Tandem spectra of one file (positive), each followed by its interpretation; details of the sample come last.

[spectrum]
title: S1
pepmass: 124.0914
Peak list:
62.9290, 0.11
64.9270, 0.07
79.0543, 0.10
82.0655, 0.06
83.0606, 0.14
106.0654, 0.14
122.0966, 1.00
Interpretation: No formula scored well. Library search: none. Elutes at 22.0 min.

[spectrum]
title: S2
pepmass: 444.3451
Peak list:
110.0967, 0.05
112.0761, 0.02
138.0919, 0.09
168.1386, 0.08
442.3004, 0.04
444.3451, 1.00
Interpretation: Fragments with one fitting formula: 168.1386 C10H18NO+, 138.0919 C8H12NO+, 112.0761 C6H10NO+, 110.0967 C7H12N+. No formula scored well. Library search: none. Elutes at 22.0 min.

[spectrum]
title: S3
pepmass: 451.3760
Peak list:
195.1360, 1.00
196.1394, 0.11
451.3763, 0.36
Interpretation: Ion formula probably C26H52NaO4+. Elutes at 22.0 min.

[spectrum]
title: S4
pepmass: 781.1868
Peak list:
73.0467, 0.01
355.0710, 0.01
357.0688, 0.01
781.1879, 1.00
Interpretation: Reads as siloxane background ion. Elutes at 22.1 min.

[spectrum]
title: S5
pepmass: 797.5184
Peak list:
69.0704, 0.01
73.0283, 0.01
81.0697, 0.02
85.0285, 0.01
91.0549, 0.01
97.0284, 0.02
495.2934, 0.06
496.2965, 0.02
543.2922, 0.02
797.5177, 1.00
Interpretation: Fragments with one fitting formula: 97.0284 C5H5O2+, 91.0549 C7H7+, 85.0285 C4H5O2+, 81.0697 C6H9+, 73.0283 C3H5O2+, 69.0704 C5H9+. No formula scored well. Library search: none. Elutes at 22.2 min.

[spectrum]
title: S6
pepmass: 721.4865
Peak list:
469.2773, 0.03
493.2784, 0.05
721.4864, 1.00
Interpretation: Ion formula probably C39H70NaO10+. Elutes at 22.2 min.

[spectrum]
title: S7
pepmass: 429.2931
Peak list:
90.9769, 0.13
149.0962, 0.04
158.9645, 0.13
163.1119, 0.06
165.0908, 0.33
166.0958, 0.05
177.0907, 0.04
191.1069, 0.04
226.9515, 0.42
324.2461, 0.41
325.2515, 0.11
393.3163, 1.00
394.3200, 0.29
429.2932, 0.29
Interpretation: Neutral losses: HCl to 393.3163. Fragments with one fitting formula: 163.1119 C11H15O+. No formula scored well. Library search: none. Elutes at 22.5 min.

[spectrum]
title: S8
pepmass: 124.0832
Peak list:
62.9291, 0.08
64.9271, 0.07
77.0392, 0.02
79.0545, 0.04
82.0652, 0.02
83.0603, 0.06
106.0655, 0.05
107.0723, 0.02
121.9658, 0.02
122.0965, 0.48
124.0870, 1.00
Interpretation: No formula scored well. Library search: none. Elutes at 22.6 min.

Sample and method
Organism: Pseudo-nitzschia multistriata
Instrument: Bruker Daltonics maXis series
Preparation in this study: Cells filtered, lyophilized, sequentially extracted with dichloromethane, dichloromethane:methanol 1:1 and methanol; C18 UPLC, water/acetonitrile with formic acid, positive ESI, Bruker maXis QToF data-dependent MS/MS.
Run details: medium: artificial sea water; material: cell pellet endo-metabolites
Study: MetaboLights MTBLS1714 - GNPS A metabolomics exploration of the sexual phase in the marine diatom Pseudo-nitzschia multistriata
